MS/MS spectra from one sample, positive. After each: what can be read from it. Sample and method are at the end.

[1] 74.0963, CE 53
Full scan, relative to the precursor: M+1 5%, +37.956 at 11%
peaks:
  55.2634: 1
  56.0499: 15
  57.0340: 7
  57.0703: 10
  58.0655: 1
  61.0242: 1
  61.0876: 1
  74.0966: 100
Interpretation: Losses from the precursor: NH3 to 57.0703. Ion formula probably C4H12N+. Eluted at 19.1 min.

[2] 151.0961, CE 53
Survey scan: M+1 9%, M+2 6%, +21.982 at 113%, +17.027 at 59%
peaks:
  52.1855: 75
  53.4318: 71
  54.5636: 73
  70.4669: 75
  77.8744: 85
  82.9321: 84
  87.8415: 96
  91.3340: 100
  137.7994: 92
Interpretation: Ion formula probably C6H15O4+. This scan alone may not settle the call. Some main peaks are unassigned, so the spectrum may be mixed. Eluted at 19.1 min.

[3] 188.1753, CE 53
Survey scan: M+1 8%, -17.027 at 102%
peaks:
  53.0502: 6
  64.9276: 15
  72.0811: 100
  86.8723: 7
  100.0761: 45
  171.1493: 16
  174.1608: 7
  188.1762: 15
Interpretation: Losses from the precursor: NH3 to 171.1493. [M+H]+ of C9H21N3O; best candidate, uncertain: N1-Acetylspermidine, CC(=O)NCCCNCCCCN. Class: Carboximidic acids and derivatives. Estimated probability 0.51. Eluted at 19.1 min.
Possible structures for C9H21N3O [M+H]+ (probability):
- N1-Acetylspermidine, CC(=O)NCCCNCCCCN 51%
- N8-Acetylspermidine, CC(=O)NCCCCNCCCN 6%
- not listed 43%

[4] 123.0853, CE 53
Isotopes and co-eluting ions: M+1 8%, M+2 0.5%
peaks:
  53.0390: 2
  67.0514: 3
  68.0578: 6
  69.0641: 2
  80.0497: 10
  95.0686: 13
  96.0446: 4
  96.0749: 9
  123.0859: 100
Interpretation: Losses from the precursor: HCN to 96.0749. No confident formula. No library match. Eluted at 19.1 min.

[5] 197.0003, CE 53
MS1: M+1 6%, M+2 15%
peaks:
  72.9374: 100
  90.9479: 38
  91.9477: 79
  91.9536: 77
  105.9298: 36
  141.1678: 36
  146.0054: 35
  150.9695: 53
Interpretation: Reads as inorganic or metal-containing ion. Estimated probability 0.80. Eluted at 19.1 min.

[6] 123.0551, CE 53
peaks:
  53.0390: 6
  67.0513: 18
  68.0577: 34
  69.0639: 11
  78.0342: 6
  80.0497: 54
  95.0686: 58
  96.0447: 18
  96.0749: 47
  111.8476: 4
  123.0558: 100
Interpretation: Losses from the precursor: HCN to 96.0447, HNCO to 80.0497. Composition C6H7N2O+; not identified further. The spectrum may be mixed. Eluted at 19.1 min.

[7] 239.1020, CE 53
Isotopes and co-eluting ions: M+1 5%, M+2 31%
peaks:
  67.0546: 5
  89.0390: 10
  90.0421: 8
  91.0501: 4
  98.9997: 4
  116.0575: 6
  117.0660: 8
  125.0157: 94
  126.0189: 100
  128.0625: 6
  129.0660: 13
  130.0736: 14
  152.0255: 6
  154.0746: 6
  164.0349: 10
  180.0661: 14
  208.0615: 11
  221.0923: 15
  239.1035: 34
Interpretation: Losses from the precursor: H2O to 221.0923, CH5N to 208.0615. Composition C13H17ClNO+; not identified further. What was isolated is the M+1 isotope of that ion. Eluted at 19.1 min.

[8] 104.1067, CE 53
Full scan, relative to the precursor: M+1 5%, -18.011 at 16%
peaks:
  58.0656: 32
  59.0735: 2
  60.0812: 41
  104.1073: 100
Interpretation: Losses from the precursor: C2H6O to 58.0656. [M]+ of C5H14NO; best candidate, uncertain: Choline, C[N+](C)(C)CCO. Class: Organonitrogen compounds. Estimated probability 0.59. Eluted at 19.2 min.
Possible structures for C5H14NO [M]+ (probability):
- Choline, C[N+](C)(C)CCO 59%
- not listed 41%

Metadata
Species: Rattus norvegicus
Acquired on: Thermo Q Exactive Orbitrap
Material: serum
Treatment: fluoxetine
Dose: 15 mg/kg/day
Time: 3 weeks treatment
Health: control (group housed)
This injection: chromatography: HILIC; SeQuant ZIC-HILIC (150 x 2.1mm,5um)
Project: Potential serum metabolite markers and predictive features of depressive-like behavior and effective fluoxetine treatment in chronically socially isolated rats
